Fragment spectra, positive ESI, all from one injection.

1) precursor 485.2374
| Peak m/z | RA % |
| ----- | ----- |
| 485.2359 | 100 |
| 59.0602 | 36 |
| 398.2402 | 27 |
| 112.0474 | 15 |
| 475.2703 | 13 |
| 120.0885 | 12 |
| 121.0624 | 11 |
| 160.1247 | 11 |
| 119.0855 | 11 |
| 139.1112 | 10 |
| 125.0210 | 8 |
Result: Small ions: 119.0855 C9H11+, 59.0602 C2H7N2+. No confident formula. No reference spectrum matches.

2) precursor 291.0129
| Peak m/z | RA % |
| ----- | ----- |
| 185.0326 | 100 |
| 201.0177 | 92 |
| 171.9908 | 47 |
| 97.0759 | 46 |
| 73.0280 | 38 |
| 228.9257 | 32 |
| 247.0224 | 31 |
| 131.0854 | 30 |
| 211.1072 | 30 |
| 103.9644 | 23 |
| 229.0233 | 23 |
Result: Mass differences fit CO2 to 247.0224. Small ions: 73.0280 C3H5O2+. No confident formula. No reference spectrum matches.

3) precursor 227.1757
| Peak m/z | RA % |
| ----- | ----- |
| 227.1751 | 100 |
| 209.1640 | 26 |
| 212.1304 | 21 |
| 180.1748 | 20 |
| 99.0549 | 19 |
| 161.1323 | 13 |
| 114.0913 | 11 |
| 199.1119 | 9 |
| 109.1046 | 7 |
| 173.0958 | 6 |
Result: Tentative composition C12H23N2O2+.

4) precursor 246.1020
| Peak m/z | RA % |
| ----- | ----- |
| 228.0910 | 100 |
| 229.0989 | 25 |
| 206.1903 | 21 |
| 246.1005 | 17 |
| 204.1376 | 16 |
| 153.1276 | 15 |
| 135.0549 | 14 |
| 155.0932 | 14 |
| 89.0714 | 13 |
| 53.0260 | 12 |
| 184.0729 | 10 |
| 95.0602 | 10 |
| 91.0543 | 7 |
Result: Mass differences fit H2O to 228.0910. Small ions: 95.0602 C5H7N2+, 91.0543 C7H7+, 89.0714 C3H9N2O+. Ranked ion formulas (unconfirmed): C8H16N5O2S+ (69% of fragment height). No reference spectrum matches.

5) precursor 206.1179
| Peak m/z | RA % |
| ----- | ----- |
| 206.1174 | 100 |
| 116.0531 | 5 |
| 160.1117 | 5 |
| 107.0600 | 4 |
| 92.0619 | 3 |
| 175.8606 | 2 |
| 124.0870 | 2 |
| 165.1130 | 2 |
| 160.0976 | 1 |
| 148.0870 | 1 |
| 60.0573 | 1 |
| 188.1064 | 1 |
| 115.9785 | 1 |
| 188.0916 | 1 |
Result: C12H16NO2+; most likely C12H15NO2 as [M+H]+. No structure assigned.

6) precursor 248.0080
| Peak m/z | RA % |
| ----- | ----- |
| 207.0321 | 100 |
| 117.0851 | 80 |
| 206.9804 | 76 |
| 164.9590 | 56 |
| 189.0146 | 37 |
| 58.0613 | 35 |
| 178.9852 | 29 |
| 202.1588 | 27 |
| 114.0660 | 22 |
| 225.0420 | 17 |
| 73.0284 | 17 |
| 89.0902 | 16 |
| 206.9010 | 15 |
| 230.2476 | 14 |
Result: Small ions: 73.0284 C3H5O2+. No confident formula. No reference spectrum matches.

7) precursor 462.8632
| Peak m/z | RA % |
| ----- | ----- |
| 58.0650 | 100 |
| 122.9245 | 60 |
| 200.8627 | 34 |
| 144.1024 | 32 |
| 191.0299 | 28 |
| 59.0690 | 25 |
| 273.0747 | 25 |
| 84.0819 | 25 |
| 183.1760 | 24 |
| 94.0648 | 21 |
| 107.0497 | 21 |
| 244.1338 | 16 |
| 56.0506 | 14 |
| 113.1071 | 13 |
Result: Small ions: 144.1024 C7H14NO2+, 113.1071 C6H13N2+, 107.0497 C7H7O+, 94.0648 C6H8N+, 58.0650 C3H8N+. No confident formula. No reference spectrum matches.

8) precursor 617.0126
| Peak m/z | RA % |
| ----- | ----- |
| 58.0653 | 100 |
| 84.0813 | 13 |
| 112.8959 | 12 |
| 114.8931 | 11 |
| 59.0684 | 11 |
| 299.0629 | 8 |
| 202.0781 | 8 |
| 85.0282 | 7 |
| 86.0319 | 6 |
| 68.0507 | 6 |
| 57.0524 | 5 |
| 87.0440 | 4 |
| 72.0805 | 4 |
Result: Small ions: 85.0282 C4H5O2+, 84.0813 C5H10N+, 58.0653 C3H8N+. No confident formula. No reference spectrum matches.

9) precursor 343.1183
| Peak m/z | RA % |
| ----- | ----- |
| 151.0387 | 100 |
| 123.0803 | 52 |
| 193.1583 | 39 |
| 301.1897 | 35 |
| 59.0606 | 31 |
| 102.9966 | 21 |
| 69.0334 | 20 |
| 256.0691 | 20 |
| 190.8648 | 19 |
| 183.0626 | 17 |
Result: Tentative composition C19H19O6+.

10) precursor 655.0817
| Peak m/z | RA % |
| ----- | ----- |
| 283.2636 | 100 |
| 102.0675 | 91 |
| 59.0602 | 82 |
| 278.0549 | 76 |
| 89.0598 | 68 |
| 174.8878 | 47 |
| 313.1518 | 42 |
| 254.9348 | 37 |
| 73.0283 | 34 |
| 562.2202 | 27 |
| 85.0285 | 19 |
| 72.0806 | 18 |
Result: Small ions: 89.0598 C4H9O2+, 85.0285 C4H5O2+, 73.0283 C3H5O2+, 72.0806 C4H10N+, 59.0602 C2H7N2+. Possible markers: 89.0598 (polyethylene glycol unit). No confident formula. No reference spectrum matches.

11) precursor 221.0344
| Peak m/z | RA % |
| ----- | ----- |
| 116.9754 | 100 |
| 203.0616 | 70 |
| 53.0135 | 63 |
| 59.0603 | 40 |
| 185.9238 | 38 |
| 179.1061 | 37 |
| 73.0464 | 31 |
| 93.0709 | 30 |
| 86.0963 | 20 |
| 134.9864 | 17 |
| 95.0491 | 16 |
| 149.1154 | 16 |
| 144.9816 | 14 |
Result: Small ions: 95.0491 C6H7O+, 59.0603 C2H7N2+, 53.0135 C2HN2+. No confident formula. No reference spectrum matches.

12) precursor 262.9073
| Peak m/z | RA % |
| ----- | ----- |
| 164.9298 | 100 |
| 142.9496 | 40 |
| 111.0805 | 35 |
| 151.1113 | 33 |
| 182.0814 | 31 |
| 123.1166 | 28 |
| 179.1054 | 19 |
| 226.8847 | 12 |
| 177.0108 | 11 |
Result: Mass differences fit 2 H2O to 226.8847, H3PO4 to 164.9298. No confident formula. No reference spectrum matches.

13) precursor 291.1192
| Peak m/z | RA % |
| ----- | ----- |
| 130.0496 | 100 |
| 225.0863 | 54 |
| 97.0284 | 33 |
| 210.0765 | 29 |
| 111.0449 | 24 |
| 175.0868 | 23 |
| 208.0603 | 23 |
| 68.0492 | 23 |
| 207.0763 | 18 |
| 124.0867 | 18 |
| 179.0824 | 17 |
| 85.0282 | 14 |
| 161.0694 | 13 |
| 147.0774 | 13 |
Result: Small ions: 130.0496 C5H8NO3+, 124.0867 C6H10N3+, 97.0284 C5H5O2+, 85.0282 C4H5O2+, 68.0492 C4H6N+. No confident formula. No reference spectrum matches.

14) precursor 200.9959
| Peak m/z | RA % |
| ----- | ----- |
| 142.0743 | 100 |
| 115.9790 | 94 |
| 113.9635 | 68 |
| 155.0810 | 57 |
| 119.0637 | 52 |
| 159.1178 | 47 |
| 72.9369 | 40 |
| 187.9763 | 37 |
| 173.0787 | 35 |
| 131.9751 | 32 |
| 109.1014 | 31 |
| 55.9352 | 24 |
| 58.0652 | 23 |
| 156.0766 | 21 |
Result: No confident formula. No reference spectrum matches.

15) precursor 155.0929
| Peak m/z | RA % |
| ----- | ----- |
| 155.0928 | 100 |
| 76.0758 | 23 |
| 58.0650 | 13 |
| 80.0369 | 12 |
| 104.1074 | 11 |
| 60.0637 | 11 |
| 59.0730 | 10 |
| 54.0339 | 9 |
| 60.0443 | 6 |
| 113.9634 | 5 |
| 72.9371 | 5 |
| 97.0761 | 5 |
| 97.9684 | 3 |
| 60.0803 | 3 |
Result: Tentative composition C6H11N4O+.

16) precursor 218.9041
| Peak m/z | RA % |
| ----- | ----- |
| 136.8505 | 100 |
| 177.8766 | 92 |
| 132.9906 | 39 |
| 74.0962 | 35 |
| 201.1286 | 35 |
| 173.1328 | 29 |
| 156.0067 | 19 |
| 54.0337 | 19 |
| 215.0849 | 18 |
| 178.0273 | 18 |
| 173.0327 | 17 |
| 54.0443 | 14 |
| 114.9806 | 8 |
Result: No confident formula. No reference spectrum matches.

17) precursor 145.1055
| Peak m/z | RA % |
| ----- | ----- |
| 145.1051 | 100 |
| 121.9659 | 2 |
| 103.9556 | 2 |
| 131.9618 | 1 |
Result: Reads as inorganic or metal-containing ion.

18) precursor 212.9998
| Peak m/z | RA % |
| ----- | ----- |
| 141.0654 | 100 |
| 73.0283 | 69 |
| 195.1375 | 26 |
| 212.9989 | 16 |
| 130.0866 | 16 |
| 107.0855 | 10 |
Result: Small ions: 73.0283 C3H5O2+. No confident formula. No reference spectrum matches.

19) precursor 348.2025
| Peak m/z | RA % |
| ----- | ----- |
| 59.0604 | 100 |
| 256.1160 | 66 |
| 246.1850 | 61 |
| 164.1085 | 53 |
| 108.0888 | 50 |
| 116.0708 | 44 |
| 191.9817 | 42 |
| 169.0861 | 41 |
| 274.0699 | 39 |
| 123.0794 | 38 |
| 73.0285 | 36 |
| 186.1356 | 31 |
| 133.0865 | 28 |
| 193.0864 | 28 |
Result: Small ions: 133.0865 C6H13O3+, 116.0708 C5H10NO2+, 73.0285 C3H5O2+, 59.0604 C2H7N2+. Possible markers: 133.0865 (polyethylene glycol unit). No confident formula. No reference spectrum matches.

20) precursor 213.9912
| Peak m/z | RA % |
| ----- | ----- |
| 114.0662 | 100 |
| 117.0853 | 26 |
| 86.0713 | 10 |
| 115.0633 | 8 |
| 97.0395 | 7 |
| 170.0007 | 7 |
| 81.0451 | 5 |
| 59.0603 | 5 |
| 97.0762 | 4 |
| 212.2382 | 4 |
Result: No confident formula. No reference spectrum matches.

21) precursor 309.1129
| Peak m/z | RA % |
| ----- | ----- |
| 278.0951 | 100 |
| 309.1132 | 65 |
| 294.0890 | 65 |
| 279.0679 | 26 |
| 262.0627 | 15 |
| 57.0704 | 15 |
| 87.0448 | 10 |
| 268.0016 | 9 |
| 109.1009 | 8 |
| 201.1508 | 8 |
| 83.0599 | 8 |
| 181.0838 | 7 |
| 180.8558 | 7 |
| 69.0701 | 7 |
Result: Tentative composition C19H17O4+.

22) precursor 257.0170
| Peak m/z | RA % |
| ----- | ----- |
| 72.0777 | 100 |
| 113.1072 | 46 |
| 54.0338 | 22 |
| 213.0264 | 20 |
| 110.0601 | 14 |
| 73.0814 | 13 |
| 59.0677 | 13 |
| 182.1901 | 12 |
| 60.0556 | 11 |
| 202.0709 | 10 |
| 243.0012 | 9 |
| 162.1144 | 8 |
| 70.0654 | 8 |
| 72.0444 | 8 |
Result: Mass differences fit CO2 to 213.0264. Small ions: 72.0444 C3H6NO+, 54.0338 C3H4N+. No confident formula. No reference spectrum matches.

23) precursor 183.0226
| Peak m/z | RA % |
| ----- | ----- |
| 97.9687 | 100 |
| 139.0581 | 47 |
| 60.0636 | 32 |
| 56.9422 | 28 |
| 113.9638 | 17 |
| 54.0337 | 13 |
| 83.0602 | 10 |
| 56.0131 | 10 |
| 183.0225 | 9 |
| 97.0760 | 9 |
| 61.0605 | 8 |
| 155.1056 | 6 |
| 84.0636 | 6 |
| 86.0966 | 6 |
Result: Small ions: 56.0131 C2H2NO+, 54.0337 C3H4N+. No confident formula. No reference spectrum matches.

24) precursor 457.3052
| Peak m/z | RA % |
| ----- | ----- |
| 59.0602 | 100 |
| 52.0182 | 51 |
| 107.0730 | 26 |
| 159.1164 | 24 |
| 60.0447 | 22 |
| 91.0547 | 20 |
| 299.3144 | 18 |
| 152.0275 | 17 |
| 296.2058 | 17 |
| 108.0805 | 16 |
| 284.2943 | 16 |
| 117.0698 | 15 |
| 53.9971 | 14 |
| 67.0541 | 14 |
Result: Small ions: 159.1164 C12H15+, 117.0698 C9H9+, 108.0805 C7H10N+, 91.0547 C7H7+, 67.0541 C5H7+, 60.0447 C2H6NO+, 59.0602 C2H7N2+, 52.0182 C3H2N+. Possible markers: 91.0547 (benzyl or tropylium). No confident formula. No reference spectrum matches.

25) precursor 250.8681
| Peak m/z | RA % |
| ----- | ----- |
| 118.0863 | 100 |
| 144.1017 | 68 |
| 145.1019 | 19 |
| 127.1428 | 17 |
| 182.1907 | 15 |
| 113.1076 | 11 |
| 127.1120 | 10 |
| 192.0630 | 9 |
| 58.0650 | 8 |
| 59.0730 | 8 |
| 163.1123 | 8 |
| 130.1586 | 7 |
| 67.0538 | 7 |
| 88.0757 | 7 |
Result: No confident formula. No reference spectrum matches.

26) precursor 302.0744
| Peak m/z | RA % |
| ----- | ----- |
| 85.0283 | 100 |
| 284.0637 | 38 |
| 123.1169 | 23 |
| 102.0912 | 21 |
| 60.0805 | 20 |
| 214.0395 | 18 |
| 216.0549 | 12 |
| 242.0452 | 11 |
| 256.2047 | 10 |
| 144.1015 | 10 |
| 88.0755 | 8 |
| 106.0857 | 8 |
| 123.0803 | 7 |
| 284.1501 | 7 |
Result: Mass differences fit H2O to 284.0637. Small ions: 123.0803 C8H11O+, 106.0857 C4H12NO2+, 88.0755 C4H10NO+, 85.0283 C4H5O2+, 60.0805 C3H10N+. Possible markers: 85.0283 (the acylcarnitine marker). Ranked ion formulas (unconfirmed): C13H21BrNO2+ (60% of fragment height). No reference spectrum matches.

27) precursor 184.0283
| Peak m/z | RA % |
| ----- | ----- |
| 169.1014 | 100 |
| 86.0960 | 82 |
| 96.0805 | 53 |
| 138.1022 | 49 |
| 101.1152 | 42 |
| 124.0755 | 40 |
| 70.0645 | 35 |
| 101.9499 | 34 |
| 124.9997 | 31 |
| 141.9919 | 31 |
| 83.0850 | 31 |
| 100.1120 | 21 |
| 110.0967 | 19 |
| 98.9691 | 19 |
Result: No confident formula. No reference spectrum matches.

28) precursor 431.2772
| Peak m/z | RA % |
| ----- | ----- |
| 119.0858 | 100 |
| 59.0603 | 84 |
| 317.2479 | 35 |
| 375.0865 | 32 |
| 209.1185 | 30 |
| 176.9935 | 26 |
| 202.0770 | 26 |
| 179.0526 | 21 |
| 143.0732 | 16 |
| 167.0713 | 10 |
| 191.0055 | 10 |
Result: Small ions: 119.0858 C9H11+, 59.0603 C2H7N2+. No confident formula. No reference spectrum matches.

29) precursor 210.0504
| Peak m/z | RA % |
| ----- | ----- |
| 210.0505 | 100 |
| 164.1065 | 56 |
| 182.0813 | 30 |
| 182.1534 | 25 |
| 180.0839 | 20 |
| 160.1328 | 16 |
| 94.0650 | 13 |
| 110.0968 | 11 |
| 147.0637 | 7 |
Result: No confident formula. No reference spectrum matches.
